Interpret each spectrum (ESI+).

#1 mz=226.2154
30-100%:
170.153 [C10H20NO+ loss of C4H8] 226.213 [C14H28NO+ (precursor)]
5-30%:
105.926 107.076 126.084 128.107 [C7H14NO+ loss of C7H14] 128.137 133.098 135.121 136.094 140.109 152.144 [C10H18N+ loss of C4H10O] 153.121 153.147 162.100 163.106 166.074 171.156 171.185 201.998 212.123
0-5%:
149.137
Which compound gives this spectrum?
Ion C14H28NO+, likely [M+H]+ of C14H27NO; structure open. Confidence 0.77. RT = 551 s

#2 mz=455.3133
30-100%:
121.100 [C9H13+] 145.099 147.113 149.131 [C11H17+] 159.117 [C12H15+] 161.131 [C12H17+] 173.132 [C13H17+] 177.162 [C13H21+] 187.143 189.161 [C14H21+] 191.176 201.162 [C15H21+] 219.135 [C14H19O2+] 233.151 [C15H21O2+] 413.260 414.270
5-30%:
133.099 135.116 [C10H15+] 175.148 [C13H19+] 203.176 231.137 [C15H19O2+] 261.182 [C17H25O2+]
Which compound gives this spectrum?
The ion is C29H43O4+. This scan alone may not settle the call. Confidence 0.98. RT = 497 s

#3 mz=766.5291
30-100%:
133.086 [C6H13O3+] 247.204 [C17H27O+] 291.230 [C19H31O2+] 359.293 [C24H39O2+] 399.284 [C26H39O3+]
5-30%:
147.078 [C10H11O+] 149.130 [C11H17+] 163.146 [C12H19+] 165.086 177.110 [C8H17O4+] 221.142 253.140 [C14H21O4+] 289.209 292.236 341.281 [C24H37O+] 357.274 [C24H37O2+] 360.298 371.294 [C25H39O2+] 381.272 400.289 400.338 [C23H46NO4+] 766.523 [C39H76NO13+ (precursor)]
Best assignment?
Ion formula probably C39H76NO13+. Confidence 0.53. RT = 601 s.
Possible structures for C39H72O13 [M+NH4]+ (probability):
- CCCCCCCCCc1ccc(OCCOCCOCCOCCOCCOCCOCCOCCOCCOCCOCCOCCO)cc1 (21%)
- something else (79%)

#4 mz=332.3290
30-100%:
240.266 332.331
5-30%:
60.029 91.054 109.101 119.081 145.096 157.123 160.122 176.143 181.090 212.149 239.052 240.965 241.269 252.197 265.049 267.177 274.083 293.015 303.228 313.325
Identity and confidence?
Tentatively Benzyl-dimethyl-tetradecylammonium, CCCCCCCCCCCCCC[N+](C)(C)Cc1ccccc1 or a related isomer (C23H42N, [M]+). RT = 580 s

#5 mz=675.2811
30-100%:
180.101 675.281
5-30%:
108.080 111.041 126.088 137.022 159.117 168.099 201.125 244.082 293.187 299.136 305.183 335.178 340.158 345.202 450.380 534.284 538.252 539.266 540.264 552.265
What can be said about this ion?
Small ions: 159.117 C12H15+. No formula scored well. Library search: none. RT = 436 s

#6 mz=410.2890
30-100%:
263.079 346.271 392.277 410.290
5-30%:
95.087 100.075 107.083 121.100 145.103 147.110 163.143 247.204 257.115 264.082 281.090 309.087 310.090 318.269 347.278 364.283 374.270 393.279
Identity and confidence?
The ion is C23H40NO5+. RT = 425 s

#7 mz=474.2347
30-100%:
135.077 [C7H12NaO+] 135.116 [C10H15+] 149.095 [C10H13O+] 159.114 161.094 173.130 201.163 [C15H21+] 315.168 474.228 [C26H33N3NaO4+ (precursor)]
5-30%:
145.100 [C11H13+] 148.075 [C9H10NO+] 161.133 [C12H17+] 171.119 177.163 [C13H21+] 180.100 [C10H14NO2+] 191.173 [C9H23N2O2+] 202.081 205.156 211.142 [C11H19N2O2+] 275.170 [C14H24N2NaO2+] 313.173 [C18H26NaO3+] 316.166
What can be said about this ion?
Ion formula probably C26H33N3NaO4+. Another ion of the same compound would help confirm this. Confidence 0.80. RT = 432 s

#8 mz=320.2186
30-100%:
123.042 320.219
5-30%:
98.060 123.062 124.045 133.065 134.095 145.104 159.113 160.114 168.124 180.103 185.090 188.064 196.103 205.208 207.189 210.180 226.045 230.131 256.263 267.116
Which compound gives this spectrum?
Ion formula probably C19H30NO3+. This scan alone may not settle the call. RT = 439 s

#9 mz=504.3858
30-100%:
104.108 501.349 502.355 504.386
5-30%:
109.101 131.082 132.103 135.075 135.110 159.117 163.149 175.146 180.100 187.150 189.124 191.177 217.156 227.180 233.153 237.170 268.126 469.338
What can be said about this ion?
Small ions: 109.101 C8H13+, 104.108 C5H14NO+. Possible markers: 104.108 (choline). No formula scored well. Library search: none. RT = 528 s

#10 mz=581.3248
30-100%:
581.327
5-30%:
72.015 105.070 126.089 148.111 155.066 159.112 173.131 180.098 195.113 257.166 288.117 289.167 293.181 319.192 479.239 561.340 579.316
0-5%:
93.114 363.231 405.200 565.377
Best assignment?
Small ions: 148.111 C10H14N+, 105.070 C8H9+. No formula scored well. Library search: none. RT = 460 s

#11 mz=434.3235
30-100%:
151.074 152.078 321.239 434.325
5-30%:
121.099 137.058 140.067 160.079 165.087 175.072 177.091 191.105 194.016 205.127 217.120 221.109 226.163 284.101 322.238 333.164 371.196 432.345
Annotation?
Ion formula probably C26H44NO4+. RT = 650 s

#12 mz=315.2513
30-100%:
105.070 [C8H9+] 107.085 [C8H11+] 109.101 [C8H13+] 121.100 [C9H13+] 135.116 [C10H15+] 149.133 167.146 191.176 233.226 [C17H29+ loss of CH6O4] 261.217
5-30%:
93.068 [C7H9+] 95.085 [C7H11+] 97.101 [C7H13+] 111.114 123.115 [C9H15+] 133.100 [C10H13+] 139.113 163.149 177.164 181.157 [C12H21O+] 251.242 279.232 [C18H31O2+ loss of 2 H2O]
What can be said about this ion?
Ion formula probably C18H35O4+. Confidence 0.87. RT = 587 s

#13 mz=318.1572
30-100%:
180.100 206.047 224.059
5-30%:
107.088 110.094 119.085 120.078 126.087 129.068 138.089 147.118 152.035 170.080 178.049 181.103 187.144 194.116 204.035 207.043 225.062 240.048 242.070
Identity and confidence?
Small ions: 119.085 C9H11+. No formula scored well. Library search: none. RT = 450 s

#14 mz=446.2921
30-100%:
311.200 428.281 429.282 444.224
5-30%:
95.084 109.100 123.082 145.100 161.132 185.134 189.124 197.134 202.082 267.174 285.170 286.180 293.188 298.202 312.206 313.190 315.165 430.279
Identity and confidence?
Mass differences fit H2O to 428.281. Small ions: 161.132 C12H17+, 145.100 C11H13+, 109.100 C8H13+. No formula scored well. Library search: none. RT = 420 s

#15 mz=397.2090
30-100%:
155.069 [C8H11O3+] 272.126 [C16H18NO3+] 395.272
5-30%:
93.068 [C7H9+] 121.100 [C9H13+] 134.060 [C8H8NO+] 134.099 141.066 [C6H9N2O2+] 155.041 159.116 [C12H15+] 175.109 [C12H15O+] 180.102 [C10H14NO2+] 190.086 [C11H12NO2+] 213.158 [C11H21N2O2+] 219.180 273.126 295.261 335.170 345.196 349.150 [C21H21N2O3+ loss of C2H8O] 351.165 363.150
Best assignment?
Ion formula probably C23H29N2O4+. This scan alone may not settle the call. Confidence 0.70. RT = 447 s

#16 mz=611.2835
30-100%:
611.286 [C35H39N4O6+ (precursor)]
5-30%:
327.233 478.225 [C34H28N3+] 479.250 [C28H35N2O5+] 505.260 [C32H33N4O2+] 506.262 517.277 533.247 534.242 536.245 536.290 [C34H38N3O3+ loss of CHNO3] 549.241 550.250 551.258 [C33H35N4O4+ loss of C2H4O2] 552.270 553.271 [C34H37N2O5+ loss of CH2N2O] 561.247 [C34H33N4O4+ loss of CH6O2] 562.255 579.257 [C34H35N4O5+ loss of CH4O] 593.276 [C35H37N4O5+ loss of H2O] 593.396 609.270
What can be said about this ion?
Ion C35H39N4O6+, likely [M+H]+ of C35H38N4O6; structure open. This scan alone may not settle the call. Confidence 0.77. RT = 705 s.
Possible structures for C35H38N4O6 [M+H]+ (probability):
- CCc1c2[nH]c(c1C)C=C1NC(=C3c4[nH]c(c(C)c4C(=O)C3C(=O)OC)C=c3[nH]c(c(C=O)c3CC)=C2)C(CCC(=O)O)C1C (7%)
- C=Cc1c2[nH]c(c1C)C=C1NC(=C3c4[nH]c(c(C)c4C(=O)C3C(=O)OC)C=c3[nH]c(c(C)c3CC)=C2)C(CC(O)C(=O)O)C1C (5%)
- C=Cc1c2[nH]c(c1C)C=C1C(C)C(CCC(=O)O)C(=C3c4[nH]c(c(C)c4C(=O)C3C(=O)OC)C=c3[nH]c(c(C)c3CC)=C2)[NH+]1[O-] (4%)
- something else (84%)

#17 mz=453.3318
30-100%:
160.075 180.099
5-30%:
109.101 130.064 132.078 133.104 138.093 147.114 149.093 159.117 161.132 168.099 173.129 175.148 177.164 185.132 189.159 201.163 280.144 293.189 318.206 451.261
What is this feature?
Small ions: 161.132 C12H17+, 159.117 C12H15+, 109.101 C8H13+. No formula scored well. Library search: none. RT = 429 s

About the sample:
Species: Homo sapiens
MS platform: maXis
Study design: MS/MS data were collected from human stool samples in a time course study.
Material: stool
Method: maXis instrument, MS/MS
Study: Human Stool Study from Human Stool
